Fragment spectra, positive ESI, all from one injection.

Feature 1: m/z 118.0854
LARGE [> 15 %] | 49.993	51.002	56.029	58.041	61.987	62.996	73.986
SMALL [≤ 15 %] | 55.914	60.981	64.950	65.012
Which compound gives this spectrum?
Ion formula probably C5H12NO2+. This scan alone may not settle the call. Some main peaks are unassigned, so the spectrum may be mixed. RT 88 s.

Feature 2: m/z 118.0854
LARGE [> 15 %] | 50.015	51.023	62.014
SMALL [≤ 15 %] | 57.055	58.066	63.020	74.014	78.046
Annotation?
Ion formula probably C5H12NO2+. RT 89 s.
Fragment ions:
- m/z 51.023 C4H3+ (loss of CH9NO2)
- m/z 58.066 C3H8N+ (loss of C2H4O2)

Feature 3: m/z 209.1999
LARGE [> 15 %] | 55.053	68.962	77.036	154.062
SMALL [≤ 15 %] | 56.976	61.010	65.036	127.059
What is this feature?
Ion formula probably C13H25N2+. RT 91 s.
Fragment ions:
- m/z 55.053 C4H7+

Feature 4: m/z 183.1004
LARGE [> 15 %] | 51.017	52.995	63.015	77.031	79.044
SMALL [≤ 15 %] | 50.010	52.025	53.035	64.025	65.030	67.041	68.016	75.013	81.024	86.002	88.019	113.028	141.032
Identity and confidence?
Ion formula C10H15O3+; adduct and structure open. This scan alone may not settle the call. Some main peaks are unassigned, so the spectrum may be mixed. RT 94 s.

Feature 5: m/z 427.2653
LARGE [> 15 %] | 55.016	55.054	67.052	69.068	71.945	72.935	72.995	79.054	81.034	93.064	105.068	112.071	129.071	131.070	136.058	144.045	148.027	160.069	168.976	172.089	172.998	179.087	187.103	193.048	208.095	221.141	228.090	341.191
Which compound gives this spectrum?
Fragments with one fitting formula: 79.054 C6H7+, 55.054 C4H7+, 55.016 C3H3O+. No formula scored well. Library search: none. RT 97 s.

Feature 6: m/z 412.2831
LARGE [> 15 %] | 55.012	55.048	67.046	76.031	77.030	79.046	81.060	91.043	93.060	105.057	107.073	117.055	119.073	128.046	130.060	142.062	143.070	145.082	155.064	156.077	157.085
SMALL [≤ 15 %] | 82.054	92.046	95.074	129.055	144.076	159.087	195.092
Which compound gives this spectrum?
Ion formula probably C26H38NO3+. This ion alone may not settle the call. Some main peaks are unassigned, so the spectrum may be mixed. RT 98 s.

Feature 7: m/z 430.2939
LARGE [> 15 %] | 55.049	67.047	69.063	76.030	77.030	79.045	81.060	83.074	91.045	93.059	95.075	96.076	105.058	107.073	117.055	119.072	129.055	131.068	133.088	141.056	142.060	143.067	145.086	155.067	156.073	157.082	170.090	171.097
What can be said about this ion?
Ion formula probably C26H40NO4+. This scan alone may not settle the call. Some main peaks are unassigned, so the spectrum may be mixed. RT 99 s.

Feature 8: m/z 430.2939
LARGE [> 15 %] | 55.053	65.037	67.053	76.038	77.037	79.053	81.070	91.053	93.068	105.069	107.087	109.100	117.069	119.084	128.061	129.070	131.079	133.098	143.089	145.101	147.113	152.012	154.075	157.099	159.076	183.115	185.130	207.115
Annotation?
Ion formula probably C26H40NO4+. RT 100 s.
Fragment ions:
- m/z 55.053 C4H7+
- m/z 67.053 C5H7+
- m/z 76.038 C2H6NO2+
- m/z 77.037 C6H5+
- m/z 79.053 C6H7+
- m/z 81.070 C6H9+
- m/z 91.053 C7H7+
- m/z 93.068 C7H9+
- m/z 105.069 C8H9+
- m/z 109.100 C8H13+
- m/z 117.069 C9H9+
- m/z 119.084 C9H11+
- m/z 129.070 C10H9+
- m/z 145.101 C11H13+
- m/z 157.099 C12H13+
- m/z 183.115 C14H15+
- m/z 185.130 C14H17+
- m/z 207.115 C16H15+

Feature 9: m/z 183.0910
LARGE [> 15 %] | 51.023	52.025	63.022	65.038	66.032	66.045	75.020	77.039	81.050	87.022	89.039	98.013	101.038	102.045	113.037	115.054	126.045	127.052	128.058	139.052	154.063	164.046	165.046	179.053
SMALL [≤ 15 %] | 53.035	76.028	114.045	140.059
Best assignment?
Ion C12H11N2+, likely [M+H]+ of C12H10N2; structure open. This scan alone may not settle the call. RT 102 s.
Fragment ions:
- m/z 51.023 C4H3+
- m/z 63.022 C5H3+
- m/z 65.038 C5H5+
- m/z 77.039 C6H5+
- m/z 89.039 C7H5+ (loss of C5H6N2)
- m/z 101.038 C8H5+ (loss of C4H6N2)
- m/z 113.037 C9H5+ (loss of C3H6N2)
- m/z 115.054 C9H7+ (loss of C3H4N2)
- m/z 154.063 C11H8N+ (loss of CH3N)
Possible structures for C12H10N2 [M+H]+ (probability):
- 0.07 5,10-dihydrophenazine, c1ccc2c(c1)Nc1ccccc1N2
- 0.05 9H-carbazol-3-amine, Nc1ccc2[nH]c3ccccc3c2c1
- 0.88 none of these

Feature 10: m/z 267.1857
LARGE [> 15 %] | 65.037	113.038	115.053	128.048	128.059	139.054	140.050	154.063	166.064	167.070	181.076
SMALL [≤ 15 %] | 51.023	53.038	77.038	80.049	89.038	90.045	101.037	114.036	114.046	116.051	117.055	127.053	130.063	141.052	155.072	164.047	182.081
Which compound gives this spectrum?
Probably not a sample metabolite as such: calcium adduct ion, CaC14H29NO+. RT 102 s.

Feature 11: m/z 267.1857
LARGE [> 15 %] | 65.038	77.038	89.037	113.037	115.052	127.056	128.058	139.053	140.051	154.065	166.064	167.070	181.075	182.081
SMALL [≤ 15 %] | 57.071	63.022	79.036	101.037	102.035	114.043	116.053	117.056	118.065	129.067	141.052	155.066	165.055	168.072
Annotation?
Probably not a sample metabolite as such: calcium adduct ion, CaC14H29NO+. RT 102 s.

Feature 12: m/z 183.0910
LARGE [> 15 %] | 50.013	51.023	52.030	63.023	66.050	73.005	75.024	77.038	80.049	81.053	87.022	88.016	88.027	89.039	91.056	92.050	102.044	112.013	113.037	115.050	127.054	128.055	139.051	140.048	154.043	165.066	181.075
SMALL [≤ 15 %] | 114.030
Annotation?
Ion C12H11N2+, likely [M+H]+ of C12H10N2; structure open. This scan alone may not settle the call. RT 103 s.
Fragment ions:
- m/z 51.023 C4H3+
- m/z 63.023 C5H3+
- m/z 77.038 C6H5+
- m/z 80.049 C5H6N+
- m/z 89.039 C7H5+ (loss of C5H6N2)
- m/z 92.050 C6H6N+ (loss of C6H5N)
- m/z 113.037 C9H5+ (loss of C3H6N2)
- m/z 127.054 C10H7+ (loss of C2H4N2)
- m/z 140.048 C10H6N+ (loss of C2H5N)
Possible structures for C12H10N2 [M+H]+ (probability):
- 0.07 5,10-dihydrophenazine, c1ccc2c(c1)Nc1ccccc1N2
- 0.05 9H-carbazol-3-amine, Nc1ccc2[nH]c3ccccc3c2c1
- 0.88 none of these

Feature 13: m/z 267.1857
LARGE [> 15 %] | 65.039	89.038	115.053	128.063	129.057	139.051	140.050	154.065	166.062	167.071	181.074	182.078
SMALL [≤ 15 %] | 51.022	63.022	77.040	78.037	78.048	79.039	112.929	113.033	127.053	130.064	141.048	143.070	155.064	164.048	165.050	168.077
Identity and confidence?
Probably not a sample metabolite as such: calcium adduct ion, CaC14H29NO+. RT 103 s.

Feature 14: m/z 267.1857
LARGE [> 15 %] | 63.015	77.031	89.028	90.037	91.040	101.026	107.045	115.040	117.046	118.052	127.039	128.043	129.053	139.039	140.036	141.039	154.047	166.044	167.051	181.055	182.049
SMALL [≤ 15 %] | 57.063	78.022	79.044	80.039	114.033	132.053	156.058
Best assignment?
Ion formula probably C18H23N2+. This scan alone may not settle the call. Some main peaks are unassigned, so the spectrum may be mixed. RT 104 s.

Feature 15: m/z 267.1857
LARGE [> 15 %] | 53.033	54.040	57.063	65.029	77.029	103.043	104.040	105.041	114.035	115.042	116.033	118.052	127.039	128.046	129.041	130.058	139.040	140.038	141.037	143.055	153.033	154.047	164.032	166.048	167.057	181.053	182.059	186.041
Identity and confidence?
Ion formula probably C18H23N2+. This scan alone may not settle the call. Some main peaks are unassigned, so the spectrum may be mixed. RT 104 s.

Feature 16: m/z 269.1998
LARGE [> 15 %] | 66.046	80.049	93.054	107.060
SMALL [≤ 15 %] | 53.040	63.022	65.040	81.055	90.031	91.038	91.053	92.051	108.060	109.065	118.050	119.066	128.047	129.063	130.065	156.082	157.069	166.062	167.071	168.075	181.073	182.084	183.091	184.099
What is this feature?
Likely 6PPD, CC(C)CC(C)Nc1ccc(Nc2ccccc2)cc1 (C18H24N2, [M+H]+). Class: Organonitrogen compounds. RT 109 s.
Fragment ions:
- m/z 53.040 C4H5+
- m/z 63.022 C5H3+
- m/z 80.049 C5H6N+
- m/z 91.053 C7H7+
- m/z 107.060 C6H7N2+
- m/z 130.065 C9H8N+
- m/z 183.091 C12H11N2+ (loss of C6H14)
Possible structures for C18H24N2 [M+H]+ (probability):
- 0.88 6PPD, CC(C)CC(C)Nc1ccc(Nc2ccccc2)cc1
- 0.04 4-N-hexan-2-yl-1-N-phenylbenzene-1,4-diamine, CCCCC(C)Nc1ccc(Nc2ccccc2)cc1
- 0.08 none of these

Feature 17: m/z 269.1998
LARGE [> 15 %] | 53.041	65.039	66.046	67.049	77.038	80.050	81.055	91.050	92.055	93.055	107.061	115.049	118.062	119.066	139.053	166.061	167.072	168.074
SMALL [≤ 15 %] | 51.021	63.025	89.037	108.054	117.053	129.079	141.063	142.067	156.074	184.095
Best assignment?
Ion C18H25N2+, likely [M+H]+ of C18H24N2; structure open. Some main peaks are unassigned, so the spectrum may be mixed. RT 109 s.

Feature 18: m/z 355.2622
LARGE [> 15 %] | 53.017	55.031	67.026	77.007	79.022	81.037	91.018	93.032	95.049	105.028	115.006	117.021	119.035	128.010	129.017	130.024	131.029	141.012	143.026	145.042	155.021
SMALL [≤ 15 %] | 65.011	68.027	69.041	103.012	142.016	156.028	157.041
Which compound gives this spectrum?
Ion formula probably C24H35O2+. This ion alone may not settle the call. Some main peaks are unassigned, so the spectrum may be mixed. RT 110 s.

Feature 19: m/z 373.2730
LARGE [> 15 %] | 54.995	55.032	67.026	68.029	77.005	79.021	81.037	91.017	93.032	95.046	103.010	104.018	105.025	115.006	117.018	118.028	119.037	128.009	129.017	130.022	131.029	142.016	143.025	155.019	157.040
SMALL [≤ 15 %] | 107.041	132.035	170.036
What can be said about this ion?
Ion formula C24H37O3+; adduct and structure open. This scan alone may not settle the call. Some main peaks are unassigned, so the spectrum may be mixed. RT 112 s.

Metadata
Organism or sample type: Antarctic bacteria
Acquired on: Agilent QTOF
Medium: CGA
Dataset: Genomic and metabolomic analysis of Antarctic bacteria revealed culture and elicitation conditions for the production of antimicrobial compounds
